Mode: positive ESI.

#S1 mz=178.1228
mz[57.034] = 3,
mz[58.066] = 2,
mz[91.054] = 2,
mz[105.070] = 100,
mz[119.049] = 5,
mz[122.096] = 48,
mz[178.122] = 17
[M+H]+ of C11H15NO, probably N-Phenethylpropionamide, CCC(=O)NCCc1ccccc1. Likely class: Benzene and substituted derivatives. Retention 3.5 min.
Ranked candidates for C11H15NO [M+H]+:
N-Phenethylpropionamide, CCC(=O)NCCc1ccccc1 0.77
not listed 0.23
Peaks:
105.070 C8H9+ from *CCc1ccccc1
119.049 C8H7O+
122.096 C8H12N+ from *NCCc1ccccc1
178.122 C11H16NO+ precursor

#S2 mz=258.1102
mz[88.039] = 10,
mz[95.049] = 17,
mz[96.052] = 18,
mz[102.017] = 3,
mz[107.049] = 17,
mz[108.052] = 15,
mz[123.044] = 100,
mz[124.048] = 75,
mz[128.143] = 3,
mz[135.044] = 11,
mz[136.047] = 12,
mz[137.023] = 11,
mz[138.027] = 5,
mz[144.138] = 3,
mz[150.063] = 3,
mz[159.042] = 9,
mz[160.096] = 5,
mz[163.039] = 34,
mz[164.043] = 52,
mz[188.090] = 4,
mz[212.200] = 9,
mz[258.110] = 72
Likely formula C13H17NO3 ([M+Na]+, ion C13H17NNaO3+). Another ion of the same compound would help confirm this. Retention 3.7 min.
Peaks:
88.039 C3H6NO2+
95.049 C6H7O+
107.049 C7H7O+
123.044 C7H7O2+
135.044 C8H7O2+
137.023 C7H5O3+
159.042 C8H8NaO2+
163.039 C9H7O3+
258.110 C13H17NNaO3+ precursor

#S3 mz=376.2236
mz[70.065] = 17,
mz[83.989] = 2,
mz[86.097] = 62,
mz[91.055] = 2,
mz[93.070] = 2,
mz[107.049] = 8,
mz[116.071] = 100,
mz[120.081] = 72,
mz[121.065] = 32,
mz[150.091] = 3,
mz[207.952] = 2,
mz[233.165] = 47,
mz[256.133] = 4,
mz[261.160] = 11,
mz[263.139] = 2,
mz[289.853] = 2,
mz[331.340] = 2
Tentatively Leu-Phe-Pro, CC(C)CC(N)C(=O)NC(Cc1ccccc1)C(=O)N1CCCC1C(=O)O or a related isomer (C20H29N3O4, [M+H]+). Retention 3.6 min.
Ranked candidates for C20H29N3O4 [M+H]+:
Leu-Phe-Pro, CC(C)CC(N)C(=O)NC(Cc1ccccc1)C(=O)N1CCCC1C(=O)O 0.13
Ile-Phe-Pro, CCC(C)C(N)C(=O)NC(Cc1ccccc1)C(=O)N1CCCC1C(=O)O 0.09
Phe-Leu-Pro, CC(C)CC(NC(=O)C(N)Cc1ccccc1)C(=O)N1CCCC1C(=O)O 0.04
Phe-Ile-Pro, CCC(C)C(NC(=O)C(N)Cc1ccccc1)C(=O)N1CCCC1C(=O)O 0.04
not listed 0.70
Peaks:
70.065 C4H8N+
86.097 C5H12N+
107.049 C7H7O+
116.071 C5H10NO2+
120.081 C8H10N+
121.065 C8H9O+
233.165 C14H21N2O+
256.133 C16H18NO2+
261.160 C15H21N2O2+

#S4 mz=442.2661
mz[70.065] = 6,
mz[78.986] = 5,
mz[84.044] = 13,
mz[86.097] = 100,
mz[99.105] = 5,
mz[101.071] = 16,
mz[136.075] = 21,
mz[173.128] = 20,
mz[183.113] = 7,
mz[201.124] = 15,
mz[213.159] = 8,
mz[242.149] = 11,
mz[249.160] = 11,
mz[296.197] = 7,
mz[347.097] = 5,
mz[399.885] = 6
Best ion formula, uncertain: C20H36N5O6+. Retention 3.2 min.
Peaks:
70.065 C4H8N+
84.044 C4H6NO+
86.097 C5H12N+
101.071 C4H9N2O+
136.075 C8H10NO+
173.128 C8H17N2O2+
183.113 C9H15N2O2+
201.124 C9H17N2O3+
213.159 C11H21N2O2+
242.149 C11H20N3O3+
249.160 C14H21N2O2+
296.197 C15H26N3O3+

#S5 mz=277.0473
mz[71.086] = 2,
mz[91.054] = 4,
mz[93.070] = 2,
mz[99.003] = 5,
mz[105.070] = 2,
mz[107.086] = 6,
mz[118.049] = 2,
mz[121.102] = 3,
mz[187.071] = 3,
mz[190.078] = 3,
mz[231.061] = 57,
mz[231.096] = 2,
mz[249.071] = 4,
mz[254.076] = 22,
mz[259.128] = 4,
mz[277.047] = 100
Fragments with one fitting formula: 107.086 C8H11+, 91.054 C7H7+. Retention 3.7 min.

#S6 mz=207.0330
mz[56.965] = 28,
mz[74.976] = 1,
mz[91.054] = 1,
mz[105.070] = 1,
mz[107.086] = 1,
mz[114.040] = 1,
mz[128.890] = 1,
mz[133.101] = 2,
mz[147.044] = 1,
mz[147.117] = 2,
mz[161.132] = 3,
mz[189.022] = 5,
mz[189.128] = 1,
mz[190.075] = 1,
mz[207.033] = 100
Losses from the precursor: H2O to 189.022. Retention 3.7 min.

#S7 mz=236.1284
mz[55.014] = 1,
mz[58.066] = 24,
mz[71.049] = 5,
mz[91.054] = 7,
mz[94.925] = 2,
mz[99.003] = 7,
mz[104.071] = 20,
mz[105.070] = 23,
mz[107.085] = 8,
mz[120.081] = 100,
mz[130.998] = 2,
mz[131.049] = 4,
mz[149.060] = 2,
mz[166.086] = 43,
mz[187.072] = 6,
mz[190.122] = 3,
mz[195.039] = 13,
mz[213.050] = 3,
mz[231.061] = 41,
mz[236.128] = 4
Likely formula C13H17NO3 ([M+H]+, ion C13H18NO3+). This scan alone may not settle the call. Retention 3.6 min.
Ranked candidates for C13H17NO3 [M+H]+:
4-ethoxy-N-(3-oxobutan-2-yl)benzamide, CCOc1ccc(C(=O)NC(C)C(C)=O)cc1 0.16
(4-ethoxyphenyl)-morpholin-4-ylmethanone, CCOc1ccc(C(=O)N2CCOCC2)cc1 0.09
not listed 0.75
Peaks:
58.066 C3H8N+
71.049 C4H7O+
91.054 C7H7+
104.071 C4H10NO2+
105.070 C8H9+
107.085 C8H11+
120.081 C8H10N+
166.086 C9H12NO2+
236.128 C13H18NO3+ precursor

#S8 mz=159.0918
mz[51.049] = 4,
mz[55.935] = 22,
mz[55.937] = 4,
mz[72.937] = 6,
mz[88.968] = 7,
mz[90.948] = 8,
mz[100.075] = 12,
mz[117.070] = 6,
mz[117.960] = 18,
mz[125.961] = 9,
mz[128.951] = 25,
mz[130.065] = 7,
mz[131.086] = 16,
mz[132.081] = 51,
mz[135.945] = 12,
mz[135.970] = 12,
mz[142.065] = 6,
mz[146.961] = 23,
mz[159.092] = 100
Composition C10H11N2+; not identified further. This scan alone may not settle the call. Retention 3.2 min.

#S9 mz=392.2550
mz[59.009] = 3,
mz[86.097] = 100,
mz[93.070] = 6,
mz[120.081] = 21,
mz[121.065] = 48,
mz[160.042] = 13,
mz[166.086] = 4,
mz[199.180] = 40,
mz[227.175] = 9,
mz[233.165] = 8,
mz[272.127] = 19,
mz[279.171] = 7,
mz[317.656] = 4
Tentatively Leu-Leu-Phe, CC(C)CC(N)C(=O)NC(CC(C)C)C(=O)NC(Cc1ccccc1)C(=O)O or a related isomer (C21H33N3O4, [M+H]+). Retention 3.4 min.
Ranked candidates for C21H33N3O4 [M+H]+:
Leu-Leu-Phe, CC(C)CC(N)C(=O)NC(CC(C)C)C(=O)NC(Cc1ccccc1)C(=O)O 0.21
Ile-Leu-Phe, CCC(C)C(N)C(=O)NC(CC(C)C)C(=O)NC(Cc1ccccc1)C(=O)O 0.05
Leu-Ile-Phe, CCC(C)C(NC(=O)C(N)CC(C)C)C(=O)NC(Cc1ccccc1)C(=O)O 0.05
Ile-Ile-Phe, CCC(C)C(N)C(=O)NC(C(=O)NC(Cc1ccccc1)C(=O)O)C(C)CC 0.04
not listed 0.65
Peaks:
86.097 C5H12N+
93.070 C7H9+
120.081 C8H10N+
121.065 C8H9O+
166.086 C9H12NO2+
199.180 C11H23N2O+
227.175 C12H23N2O2+
233.165 C14H21N2O+
279.171 C15H23N2O3+

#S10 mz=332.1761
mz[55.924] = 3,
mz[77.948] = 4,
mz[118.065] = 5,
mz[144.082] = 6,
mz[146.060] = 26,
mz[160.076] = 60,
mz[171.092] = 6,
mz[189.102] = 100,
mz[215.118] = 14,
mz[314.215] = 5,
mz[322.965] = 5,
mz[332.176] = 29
Ranked ion formulas (unconfirmed): C21H22N3O+ 0.87. Top candidate: [M+H]+ of C21H21N3O. If C21H22N3O+: peaks explained: 215.118 C13H15N2O+, 189.102 C11H13N2O+, 171.092 C11H11N2+, 160.076 C10H10NO+, 146.060 C9H8NO+, 144.082 C10H10N+, 118.065 C8H8N+. Retention 3.6 min.

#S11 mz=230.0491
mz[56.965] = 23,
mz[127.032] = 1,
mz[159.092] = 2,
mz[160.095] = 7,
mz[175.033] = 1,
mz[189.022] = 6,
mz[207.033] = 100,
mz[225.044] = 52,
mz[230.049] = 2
Likely siloxane background ion. Retention 3.7 min.

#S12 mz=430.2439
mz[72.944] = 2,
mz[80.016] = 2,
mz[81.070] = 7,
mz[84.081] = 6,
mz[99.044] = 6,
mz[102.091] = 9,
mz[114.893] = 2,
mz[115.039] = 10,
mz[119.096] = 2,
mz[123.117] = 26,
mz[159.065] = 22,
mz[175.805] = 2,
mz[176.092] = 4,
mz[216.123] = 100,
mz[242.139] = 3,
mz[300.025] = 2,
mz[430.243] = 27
[M+H]+ of C21H35NO8, probably COC(=O)CCC(=O)OCCN1C(C)(C)CC(OC(=O)CCC(=O)OC)CC1(C)C. Likely class: Carboxylic acids and derivatives. Retention 3.2 min.
Ranked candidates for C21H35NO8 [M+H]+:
COC(=O)CCC(=O)OCCN1C(C)(C)CC(OC(=O)CCC(=O)OC)CC1(C)C 0.77
not listed 0.23
Peaks:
81.070 C6H9+
84.081 C5H10N+ tetrahydropyridinium (piperidine type)
99.044 C5H7O2+
102.091 C5H12NO+
115.039 C5H7O3+ from *C(=O)CCC(=O)OC
123.117 C9H15+
159.065 C7H11O4+ from *CCOC(=O)CCC(=O)OC
216.123 C10H18NO4+
430.243 C21H36NO8+ precursor

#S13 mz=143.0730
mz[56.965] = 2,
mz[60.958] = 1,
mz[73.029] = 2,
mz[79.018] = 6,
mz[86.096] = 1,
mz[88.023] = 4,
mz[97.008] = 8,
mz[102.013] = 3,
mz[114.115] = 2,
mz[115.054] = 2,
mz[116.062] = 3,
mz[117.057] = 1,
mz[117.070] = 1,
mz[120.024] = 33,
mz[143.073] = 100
No confident match or formula. Retention 3.3 min.

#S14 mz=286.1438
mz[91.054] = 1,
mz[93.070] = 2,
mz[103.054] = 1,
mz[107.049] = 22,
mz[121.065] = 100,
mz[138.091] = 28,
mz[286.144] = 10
[M+H]+ of C17H19NO3, probably 3-(4-hydroxyphenyl)-N-[2-(4-hydroxyphenyl)ethyl]propanamide, O=C(CCc1ccc(O)cc1)NCCc1ccc(O)cc1. Likely class: Phenols. Retention 3.3 min.
Ranked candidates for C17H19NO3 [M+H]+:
3-(4-hydroxyphenyl)-N-[2-(4-hydroxyphenyl)ethyl]propanamide, O=C(CCc1ccc(O)cc1)NCCc1ccc(O)cc1 0.72
not listed 0.28
Peaks:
107.049 C7H7O+ hydroxybenzyl
121.065 C8H9O+ from *CCc1ccc(O)cc1
138.091 C8H12NO+ from *NCCc1ccc(O)cc1
286.144 C17H20NO3+ precursor

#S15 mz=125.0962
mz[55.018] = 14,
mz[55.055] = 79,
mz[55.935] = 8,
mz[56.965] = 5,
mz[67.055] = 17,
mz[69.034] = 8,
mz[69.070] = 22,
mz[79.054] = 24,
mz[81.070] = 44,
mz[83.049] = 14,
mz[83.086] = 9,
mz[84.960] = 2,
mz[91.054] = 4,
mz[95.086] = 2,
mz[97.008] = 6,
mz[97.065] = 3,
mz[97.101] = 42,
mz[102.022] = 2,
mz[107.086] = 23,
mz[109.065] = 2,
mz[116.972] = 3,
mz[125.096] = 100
Likely formula C8H12O ([M+H]+, ion C8H13O+). Retention 3.3 min.
Peaks:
55.018 C3H3O+
55.055 C4H7+
67.055 C5H7+
69.034 C4H5O+
69.070 C5H9+
79.054 C6H7+
81.070 C6H9+
83.049 C5H7O+
83.086 C6H11+
91.054 C7H7+
97.101 C7H13+
107.086 C8H11+
125.096 C8H13O+ precursor

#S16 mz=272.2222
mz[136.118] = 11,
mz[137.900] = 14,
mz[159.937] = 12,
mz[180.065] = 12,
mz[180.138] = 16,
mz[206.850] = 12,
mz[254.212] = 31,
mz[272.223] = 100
Composition C15H30NO3+; not identified further. Retention 3.4 min.

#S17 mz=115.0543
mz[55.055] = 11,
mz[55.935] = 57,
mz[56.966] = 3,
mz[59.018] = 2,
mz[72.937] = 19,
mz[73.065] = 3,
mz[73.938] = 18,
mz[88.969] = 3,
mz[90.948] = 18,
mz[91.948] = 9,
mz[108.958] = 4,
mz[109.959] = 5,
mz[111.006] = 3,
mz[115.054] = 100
Likely inorganic or metal-containing ion. Retention 3.3 min.

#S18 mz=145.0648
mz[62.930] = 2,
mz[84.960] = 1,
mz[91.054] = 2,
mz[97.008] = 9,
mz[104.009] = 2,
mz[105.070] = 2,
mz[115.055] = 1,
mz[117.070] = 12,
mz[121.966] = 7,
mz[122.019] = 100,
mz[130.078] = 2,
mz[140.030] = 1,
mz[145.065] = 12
Best ion formula, uncertain: C10H9O+. May be an in-source fragment. Much of the strong signal is not assigned to this ion. Retention 3.5 min.

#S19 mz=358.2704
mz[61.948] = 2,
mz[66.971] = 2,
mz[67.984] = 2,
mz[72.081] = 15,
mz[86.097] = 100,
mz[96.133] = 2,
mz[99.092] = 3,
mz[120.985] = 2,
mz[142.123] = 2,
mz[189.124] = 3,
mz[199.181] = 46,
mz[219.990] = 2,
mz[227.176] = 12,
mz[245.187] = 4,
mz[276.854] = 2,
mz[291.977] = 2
Likely formula C18H35N3O4 ([M+H]+, ion C18H36N3O4+). Retention 3.2 min.
Ranked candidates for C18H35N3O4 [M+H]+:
Leu-leu-leu, CC(C)CC(N)C(=O)NC(CC(C)C)C(=O)NC(CC(C)C)C(=O)O 0.15
Ile-Ile-Ile, CCC(C)C(N)C(=O)NC(C(=O)NC(C(=O)O)C(C)CC)C(C)CC 0.04
not listed 0.81
Peaks:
72.081 C4H10N+
86.097 C5H12N+
199.181 C11H23N2O+
227.176 C12H23N2O2+
245.187 C12H25N2O3+

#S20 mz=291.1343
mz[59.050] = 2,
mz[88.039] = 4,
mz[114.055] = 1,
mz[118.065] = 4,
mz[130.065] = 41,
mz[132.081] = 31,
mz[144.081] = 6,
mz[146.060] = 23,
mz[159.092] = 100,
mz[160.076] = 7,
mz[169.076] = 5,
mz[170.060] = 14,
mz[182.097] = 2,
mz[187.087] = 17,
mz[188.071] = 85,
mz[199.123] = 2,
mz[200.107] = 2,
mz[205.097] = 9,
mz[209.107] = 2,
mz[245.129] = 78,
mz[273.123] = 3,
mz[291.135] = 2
Likely formula C15H18N2O4 ([M+H]+, ion C15H19N2O4+). Likely class: Carboxylic acids and derivatives. Retention 3.2 min.
Ranked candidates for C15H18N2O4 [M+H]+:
3-hydroxybutyroyl tryptophan, CC(O)CC(=O)NC(Cc1c[nH]c2ccccc12)C(=O)O (in silico) 0.08
2-(2-hydroxybutanoylamino)-3-(1H-indol-3-yl)propanoic acid, CCC(O)C(=O)NC(Cc1c[nH]c2ccccc12)C(=O)O (in silico) 0.05
CCC(O)CC(=O)NC(Cc1c[nH]c2c1=CC=C=2)C(=O)O (in silico) 0.03
not listed 0.84
Peaks:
118.065 C8H8N+
130.065 C9H8N+
132.081 C9H10N+
144.081 C10H10N+
146.060 C9H8NO+
159.092 C10H11N2+
160.076 C10H10NO+
169.076 C11H9N2+
170.060 C11H8NO+
187.087 C11H11N2O+
188.071 C11H10NO2+
205.097 C11H13N2O2+
245.129 C14H17N2O2+
291.135 C15H19N2O4+ precursor

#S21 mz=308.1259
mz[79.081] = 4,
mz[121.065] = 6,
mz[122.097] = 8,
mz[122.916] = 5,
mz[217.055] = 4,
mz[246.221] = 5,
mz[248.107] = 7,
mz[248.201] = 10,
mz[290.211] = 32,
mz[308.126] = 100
Composition C17H19NNaO3+; not identified further. Another ion of the same compound would help confirm this. Retention 3.3 min.

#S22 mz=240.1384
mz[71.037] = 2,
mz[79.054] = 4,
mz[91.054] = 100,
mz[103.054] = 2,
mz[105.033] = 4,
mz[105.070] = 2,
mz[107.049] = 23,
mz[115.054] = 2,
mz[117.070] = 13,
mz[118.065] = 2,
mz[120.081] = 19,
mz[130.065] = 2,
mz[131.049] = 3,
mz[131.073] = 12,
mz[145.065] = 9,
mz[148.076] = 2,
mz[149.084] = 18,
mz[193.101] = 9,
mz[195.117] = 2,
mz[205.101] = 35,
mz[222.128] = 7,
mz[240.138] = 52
Tentatively 3-amino-1,4-diphenylbutan-2-one, NC(Cc1ccccc1)C(=O)Cc1ccccc1 (C16H17NO, [M+H]+). Retention 3.5 min.
Ranked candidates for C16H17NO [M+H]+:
3-amino-1,4-diphenylbutan-2-one, NC(Cc1ccccc1)C(=O)Cc1ccccc1 0.50
not listed 0.50
Peaks:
79.054 C6H7+
91.054 C7H7+
107.049 C7H7O+
117.070 C9H9+
120.081 C8H10N+
131.073 C9H9N+•
145.065 C10H9O+
149.084 C9H11NO+•
193.101 C15H13+
205.101 C16H13+
222.128 C16H16N+
240.138 C16H18NO+ precursor

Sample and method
Source given for the study: environmental samples
Mass spectrometer: Q Exactive
Method: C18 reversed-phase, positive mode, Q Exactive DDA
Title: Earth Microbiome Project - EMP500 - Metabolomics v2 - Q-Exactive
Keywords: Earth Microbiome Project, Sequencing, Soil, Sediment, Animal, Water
